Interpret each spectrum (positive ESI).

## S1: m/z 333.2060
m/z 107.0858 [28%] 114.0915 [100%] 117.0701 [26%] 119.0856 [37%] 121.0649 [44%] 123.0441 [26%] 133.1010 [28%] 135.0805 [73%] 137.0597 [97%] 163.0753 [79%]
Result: Low-mass fragments fit 135.0805 C9H11O+, 133.1010 C10H13+, 123.0441 C7H7O2+, 121.0649 C8H9O+, 119.0856 C9H11+, 117.0701 C9H9+, 114.0915 C6H12NO+, 107.0858 C8H11+. RT 2.5 min.

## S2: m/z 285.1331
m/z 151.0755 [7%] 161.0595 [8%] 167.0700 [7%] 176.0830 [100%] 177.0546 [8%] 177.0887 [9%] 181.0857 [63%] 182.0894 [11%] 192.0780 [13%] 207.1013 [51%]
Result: No confident match or formula. RT 2.6 min.

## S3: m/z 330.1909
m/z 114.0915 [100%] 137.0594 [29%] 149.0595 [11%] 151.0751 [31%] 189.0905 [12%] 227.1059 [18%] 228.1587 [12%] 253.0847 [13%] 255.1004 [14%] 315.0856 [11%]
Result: Low-mass fragments fit 114.0915 C6H12NO+. RT 2.6 min.

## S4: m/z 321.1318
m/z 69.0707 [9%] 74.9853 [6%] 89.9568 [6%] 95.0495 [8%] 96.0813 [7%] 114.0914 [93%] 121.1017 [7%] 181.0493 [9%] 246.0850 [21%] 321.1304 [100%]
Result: Low-mass fragments fit 114.0914 C6H12NO+, 96.0813 C6H10N+, 95.0495 C6H7O+, 69.0707 C5H9+. RT 2.7 min.

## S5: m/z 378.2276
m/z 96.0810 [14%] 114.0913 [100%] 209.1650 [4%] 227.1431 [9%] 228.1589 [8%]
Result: Low-mass fragments fit 114.0913 C6H12NO+, 96.0810 C6H10N+. RT 2.8 min.

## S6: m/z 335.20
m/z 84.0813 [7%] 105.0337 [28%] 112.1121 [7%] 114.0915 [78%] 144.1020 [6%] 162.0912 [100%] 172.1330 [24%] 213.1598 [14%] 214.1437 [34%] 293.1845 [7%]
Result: Low-mass fragments fit 144.1020 C7H14NO2+, 114.0915 C6H12NO+, 112.1121 C7H14N+, 84.0813 C5H10N+. RT 2.9 min.

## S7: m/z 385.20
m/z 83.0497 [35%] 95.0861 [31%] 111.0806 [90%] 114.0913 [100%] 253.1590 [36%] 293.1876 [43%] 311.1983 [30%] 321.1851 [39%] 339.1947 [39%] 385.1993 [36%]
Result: Low-mass fragments fit 114.0913 C6H12NO+, 111.0806 C7H11O+, 95.0861 C7H11+, 83.0497 C5H7O+. RT 2.9 min.

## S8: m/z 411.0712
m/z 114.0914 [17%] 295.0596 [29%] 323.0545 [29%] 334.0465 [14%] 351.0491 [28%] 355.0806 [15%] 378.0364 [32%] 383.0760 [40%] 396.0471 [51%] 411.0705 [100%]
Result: Low-mass fragments fit 114.0914 C6H12NO+. RT 2.9 min.

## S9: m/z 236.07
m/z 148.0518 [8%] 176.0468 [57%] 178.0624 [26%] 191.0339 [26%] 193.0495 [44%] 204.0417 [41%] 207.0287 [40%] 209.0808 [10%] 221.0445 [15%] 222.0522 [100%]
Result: Likely calcium adduct ion: CaC9H17O3Na+. Estimated probability 0.84. RT 2.9 min.

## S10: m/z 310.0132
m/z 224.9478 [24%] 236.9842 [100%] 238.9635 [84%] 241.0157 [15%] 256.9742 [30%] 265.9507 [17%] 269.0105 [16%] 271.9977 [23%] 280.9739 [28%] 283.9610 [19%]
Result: Reads as metal adduct ion. Estimated probability 0.63. RT 3.0 min.

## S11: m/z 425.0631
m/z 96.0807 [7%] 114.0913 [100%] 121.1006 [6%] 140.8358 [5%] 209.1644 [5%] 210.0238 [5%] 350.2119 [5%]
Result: Low-mass fragments fit 114.0913 C6H12NO+, 96.0807 C6H10N+. RT 3.0 min.

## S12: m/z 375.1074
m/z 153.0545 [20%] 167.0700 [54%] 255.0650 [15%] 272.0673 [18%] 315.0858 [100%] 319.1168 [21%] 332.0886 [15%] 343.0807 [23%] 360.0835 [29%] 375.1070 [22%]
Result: Not annotated. RT 3.0 min.

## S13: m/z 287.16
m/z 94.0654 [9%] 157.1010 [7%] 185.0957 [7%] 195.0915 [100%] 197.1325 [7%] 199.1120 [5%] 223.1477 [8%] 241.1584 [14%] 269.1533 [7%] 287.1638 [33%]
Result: Low-mass fragments fit 94.0654 C6H8N+. RT 3.0 min.

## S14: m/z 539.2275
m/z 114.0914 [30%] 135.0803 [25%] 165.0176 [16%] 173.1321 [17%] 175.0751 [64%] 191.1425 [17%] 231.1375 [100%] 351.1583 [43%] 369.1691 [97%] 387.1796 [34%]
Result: Low-mass fragments fit 173.1321 C13H17+, 114.0914 C6H12NO+. RT 3.0 min.

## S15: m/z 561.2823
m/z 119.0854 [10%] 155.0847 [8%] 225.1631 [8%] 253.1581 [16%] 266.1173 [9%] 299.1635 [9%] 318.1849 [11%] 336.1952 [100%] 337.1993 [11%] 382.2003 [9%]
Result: Low-mass fragments fit 119.0854 C9H11+. RT 3.0 min.

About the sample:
Organism or sample type: Euphorbiaceae
Acquired on: Q-Exactive Plus
Preparation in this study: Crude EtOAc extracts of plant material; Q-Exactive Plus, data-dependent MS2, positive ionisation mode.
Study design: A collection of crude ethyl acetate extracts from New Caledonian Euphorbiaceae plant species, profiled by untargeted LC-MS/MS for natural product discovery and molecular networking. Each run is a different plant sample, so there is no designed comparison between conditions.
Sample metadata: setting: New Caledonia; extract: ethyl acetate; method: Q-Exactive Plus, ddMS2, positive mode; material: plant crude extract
Dataset: New Caledonian Euphorbiaceae part1
Repository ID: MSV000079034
